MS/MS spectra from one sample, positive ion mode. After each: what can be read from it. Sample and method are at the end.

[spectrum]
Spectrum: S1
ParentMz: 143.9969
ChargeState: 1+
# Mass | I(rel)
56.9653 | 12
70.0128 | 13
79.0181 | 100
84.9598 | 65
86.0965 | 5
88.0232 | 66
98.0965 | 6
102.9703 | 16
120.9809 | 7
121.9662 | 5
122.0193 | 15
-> By mass alone: 79.0181 C5H3O+. Elutes at 242 s.

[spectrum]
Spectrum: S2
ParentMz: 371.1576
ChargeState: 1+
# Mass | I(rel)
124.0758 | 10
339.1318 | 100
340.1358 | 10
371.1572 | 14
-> Ion formula probably C18H24N2NaO5+. Elutes at 247 s.
Peak formulas, by exact mass: 124.0758 = C7H10NO+; 339.1318 = C17H20N2NaO4+; 371.1572 = precursor

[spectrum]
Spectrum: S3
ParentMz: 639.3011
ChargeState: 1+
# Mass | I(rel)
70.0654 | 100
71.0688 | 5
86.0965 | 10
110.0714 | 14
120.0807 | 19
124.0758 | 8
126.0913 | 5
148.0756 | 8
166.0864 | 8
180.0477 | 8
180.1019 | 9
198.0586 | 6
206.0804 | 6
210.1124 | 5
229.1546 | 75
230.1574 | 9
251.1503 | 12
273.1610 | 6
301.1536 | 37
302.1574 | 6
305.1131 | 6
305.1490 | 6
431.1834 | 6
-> By mass alone: 124.0758 C7H10NO+, 120.0807 C8H10N+, 110.0714 C5H8N3+, 86.0965 C5H12N+, 70.0654 C4H8N+. Elutes at 252 s.

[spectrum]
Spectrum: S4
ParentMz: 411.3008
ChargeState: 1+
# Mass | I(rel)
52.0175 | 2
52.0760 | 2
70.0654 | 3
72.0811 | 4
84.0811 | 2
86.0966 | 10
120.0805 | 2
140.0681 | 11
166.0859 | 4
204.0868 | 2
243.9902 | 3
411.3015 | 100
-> By mass alone: 120.0805 C8H10N+, 86.0966 C5H12N+, 84.0811 C5H10N+, 72.0811 C4H10N+, 70.0654 C4H8N+. Elutes at 249 s.

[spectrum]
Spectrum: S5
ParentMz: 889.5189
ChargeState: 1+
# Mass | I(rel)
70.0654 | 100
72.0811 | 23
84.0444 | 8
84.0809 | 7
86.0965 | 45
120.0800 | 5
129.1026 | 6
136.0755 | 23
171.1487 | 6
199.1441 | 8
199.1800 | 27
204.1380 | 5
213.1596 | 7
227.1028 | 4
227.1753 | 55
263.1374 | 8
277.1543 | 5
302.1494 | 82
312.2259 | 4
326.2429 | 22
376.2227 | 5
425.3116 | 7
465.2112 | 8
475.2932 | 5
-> Tentatively CC(C)CC(N)C(=O)NC(CC(C)C)C(=O)NC(C(=O)NC(C(=O)NC(Cc1ccc(O)cc1)C(=O)N1CCCC1C(=O)NC(Cc1c[nH]c2ccccc12)C(=O)O)C(C)C)C(C)C or a related isomer (C47H68N8O9, [M+H]+). Elutes at 248 s.
Peak formulas, by exact mass: 70.0654 = C4H8N+; 72.0811 = C4H10N+; 84.0444 = C4H6NO+; 84.0809 = C5H10N+; 86.0965 = C5H12N+; 120.0800 = C8H10N+; 129.1026 = C6H13N2O+; 136.0755 = C8H10NO+; 171.1487 = C9H19N2O+; 199.1441 = C10H19N2O2+; 199.1800 = C11H23N2O+; 204.1380 = C13H18NO+; 213.1596 = C11H21N2O2+; 227.1028 = C10H15N2O4+; 227.1753 = C12H23N2O2+; 277.1543 = C15H21N2O3+; 302.1494 = C16H20N3O3+; 326.2429 = C17H32N3O3+; 376.2227 = C20H30N3O4+; 465.2112 = C24H33O9+
Ranked candidates for C47H68N8O9 [M+H]+: CC(C)CC(N)C(=O)NC(CC(C)C)C(=O)NC(C(=O)NC(C(=O)NC(Cc1ccc(O)cc1)C(=O)N1CCCC1C(=O)NC(Cc1c[nH]c2ccccc12)C(=O)O)C(C)C)C(C)C, p=62%; not listed, p=38%

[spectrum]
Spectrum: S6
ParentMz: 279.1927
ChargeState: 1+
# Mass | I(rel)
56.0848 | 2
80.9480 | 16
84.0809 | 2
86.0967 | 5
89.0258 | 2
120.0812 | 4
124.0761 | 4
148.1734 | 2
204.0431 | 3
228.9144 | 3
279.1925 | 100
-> By mass alone: 86.0967 C5H12N+, 84.0809 C5H10N+. Elutes at 244 s.

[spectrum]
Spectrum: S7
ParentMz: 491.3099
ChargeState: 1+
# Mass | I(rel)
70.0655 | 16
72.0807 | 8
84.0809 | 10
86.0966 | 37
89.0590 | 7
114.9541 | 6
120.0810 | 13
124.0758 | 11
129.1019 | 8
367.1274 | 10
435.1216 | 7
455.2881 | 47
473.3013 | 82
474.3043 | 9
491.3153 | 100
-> Precursor loses 2 H2O to 455.2881. By mass alone: 129.1019 C6H13N2O+, 124.0758 C7H10NO+, 120.0810 C8H10N+, 86.0966 C5H12N+, 84.0809 C5H10N+, 72.0807 C4H10N+, 70.0655 C4H8N+. Formula candidates: C26H40N6NaO2+ (score 0.17, explains 75%). Elutes at 244 s.

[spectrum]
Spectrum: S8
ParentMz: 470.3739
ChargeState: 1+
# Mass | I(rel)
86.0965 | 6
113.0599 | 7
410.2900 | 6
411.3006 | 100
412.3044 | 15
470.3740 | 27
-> Precursor loses C3H9N to 411.3006. Formula candidates: C29H48N3O2+ (score 0.58, explains 74%). Top candidate: [M+H]+ of C29H47N3O2. Assuming C29H48N3O2+: peaks explained: 411.3006 C26H39N2O2+, 113.0599 C6H9O2+, 86.0965 C5H12N+. Elutes at 248 s.

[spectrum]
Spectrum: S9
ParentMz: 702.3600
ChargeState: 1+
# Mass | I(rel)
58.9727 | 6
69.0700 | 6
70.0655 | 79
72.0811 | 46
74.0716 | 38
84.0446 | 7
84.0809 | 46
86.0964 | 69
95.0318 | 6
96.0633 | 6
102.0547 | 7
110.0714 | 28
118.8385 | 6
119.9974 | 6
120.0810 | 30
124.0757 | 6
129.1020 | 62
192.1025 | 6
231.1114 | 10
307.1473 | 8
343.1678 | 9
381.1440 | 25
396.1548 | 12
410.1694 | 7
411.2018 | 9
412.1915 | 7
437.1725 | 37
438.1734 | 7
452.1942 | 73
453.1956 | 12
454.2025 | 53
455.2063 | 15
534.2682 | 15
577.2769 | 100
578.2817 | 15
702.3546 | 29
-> By mass alone: 129.1020 C6H13N2O+, 124.0757 C7H10NO+, 120.0810 C8H10N+, 110.0714 C5H8N3+, 102.0547 C4H8NO2+, 86.0964 C5H12N+, 84.0809 C5H10N+, 84.0446 C4H6NO+, 74.0716 C2H8N3+, 72.0811 C4H10N+, 70.0655 C4H8N+, 69.0700 C5H9+. Formula candidates: C43H46F2N5O2+ (score 0.45, explains 100%); C40H47F3N5O3+ (score 0.33, explains 100%). Elutes at 245 s.

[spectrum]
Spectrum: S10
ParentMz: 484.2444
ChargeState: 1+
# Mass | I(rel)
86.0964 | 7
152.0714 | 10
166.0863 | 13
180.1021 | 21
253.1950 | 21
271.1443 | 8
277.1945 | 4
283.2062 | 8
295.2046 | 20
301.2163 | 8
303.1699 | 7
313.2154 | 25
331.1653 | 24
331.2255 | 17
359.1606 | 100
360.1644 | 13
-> By mass alone: 86.0964 C5H12N+. Formula candidates: C26H34N3O6+ (score 0.09, explains 90%). Elutes at 250 s.

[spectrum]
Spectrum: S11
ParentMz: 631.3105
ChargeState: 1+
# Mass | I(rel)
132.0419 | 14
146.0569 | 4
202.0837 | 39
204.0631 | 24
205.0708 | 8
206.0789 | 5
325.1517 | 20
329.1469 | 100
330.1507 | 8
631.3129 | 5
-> Ion formula probably C33H44N4NaO7+. Elutes at 250 s.
Peak formulas, by exact mass: 132.0419 = C6H7NNaO+; 202.0837 = C10H13NNaO2+; 204.0631 = C9H11NNaO3+; 205.0708 = C8H13O6+; 206.0789 = C9H13NNaO3+; 329.1469 = C16H22N2NaO4+; 631.3129 = precursor
Ranked candidates for C33H44N4O7 [M+Na]+: CCC1=C(C)C(Cc2[nH]c(Cc3[nH]c(CC4NC(=O)C(C)=C4CCO)c(C)c3CCC(=O)O)c(CCC(=O)O)c2C)NC1=O, p=25%; not listed, p=75%

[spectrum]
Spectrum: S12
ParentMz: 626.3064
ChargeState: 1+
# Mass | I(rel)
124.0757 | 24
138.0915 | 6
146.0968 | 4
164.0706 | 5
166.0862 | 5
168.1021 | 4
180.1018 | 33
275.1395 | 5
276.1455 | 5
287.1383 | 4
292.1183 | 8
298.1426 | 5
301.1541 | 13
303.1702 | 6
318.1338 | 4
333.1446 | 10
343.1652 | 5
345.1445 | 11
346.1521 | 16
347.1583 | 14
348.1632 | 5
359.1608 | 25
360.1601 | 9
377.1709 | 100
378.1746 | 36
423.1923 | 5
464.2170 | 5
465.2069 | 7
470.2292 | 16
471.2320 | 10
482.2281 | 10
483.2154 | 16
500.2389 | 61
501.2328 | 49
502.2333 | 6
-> By mass alone: 138.0915 C8H12NO+, 124.0757 C7H10NO+. Elutes at 251 s.

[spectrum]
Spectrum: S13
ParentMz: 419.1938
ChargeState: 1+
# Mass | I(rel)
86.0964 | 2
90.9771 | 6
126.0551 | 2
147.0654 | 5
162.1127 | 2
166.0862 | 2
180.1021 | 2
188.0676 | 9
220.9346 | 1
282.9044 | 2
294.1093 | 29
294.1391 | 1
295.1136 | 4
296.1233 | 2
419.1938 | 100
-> Ion formula probably C23H28N2NaO4+. Elutes at 251 s.
Peak formulas, by exact mass: 86.0964 = C5H12N+; 126.0551 = C6H8NO2+; 147.0654 = C6H11O4+; 162.1127 = C7H16NO3+; 166.0862 = C9H12NO2+; 180.1021 = C10H14NO2+; 188.0676 = C9H11NNaO2+; 294.1093 = C16H17NNaO3+; 419.1938 = precursor

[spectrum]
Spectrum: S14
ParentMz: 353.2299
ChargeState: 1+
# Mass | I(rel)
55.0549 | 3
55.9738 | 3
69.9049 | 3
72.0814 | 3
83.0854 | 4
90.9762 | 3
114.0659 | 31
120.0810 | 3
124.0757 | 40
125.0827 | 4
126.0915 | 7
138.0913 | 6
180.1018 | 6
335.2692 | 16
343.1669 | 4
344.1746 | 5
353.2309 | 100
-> By mass alone: 138.0913 C8H12NO+, 126.0915 C7H12NO+, 124.0757 C7H10NO+, 120.0810 C8H10N+, 114.0659 C4H8N3O+, 83.0854 C6H11+, 72.0814 C4H10N+. Elutes at 253 s.

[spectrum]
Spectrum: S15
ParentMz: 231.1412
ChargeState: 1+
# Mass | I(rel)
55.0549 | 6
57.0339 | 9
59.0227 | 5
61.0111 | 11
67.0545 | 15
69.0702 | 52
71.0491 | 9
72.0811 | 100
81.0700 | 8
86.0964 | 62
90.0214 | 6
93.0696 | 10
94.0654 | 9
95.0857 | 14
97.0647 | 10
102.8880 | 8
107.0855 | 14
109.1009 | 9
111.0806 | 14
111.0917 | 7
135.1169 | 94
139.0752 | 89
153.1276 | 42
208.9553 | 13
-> By mass alone: 153.1276 C10H17O+, 111.0806 C7H11O+, 109.1009 C8H13+, 97.0647 C6H9O+, 95.0857 C7H11+, 81.0700 C6H9+, 72.0811 C4H10N+, 71.0491 C4H7O+, 69.0702 C5H9+, 67.0545 C5H7+, 57.0339 C3H5O+. Elutes at 246 s.

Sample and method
Species: Homo sapiens
Mass spectrometer: Q Exactive
Preparation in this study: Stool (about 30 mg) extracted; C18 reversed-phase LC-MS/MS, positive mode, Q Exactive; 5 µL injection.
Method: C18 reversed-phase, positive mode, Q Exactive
Clinical group: inflammatory bowel disease
Material: feces
Dataset: SEED - Hyperbaric
Tags: stool
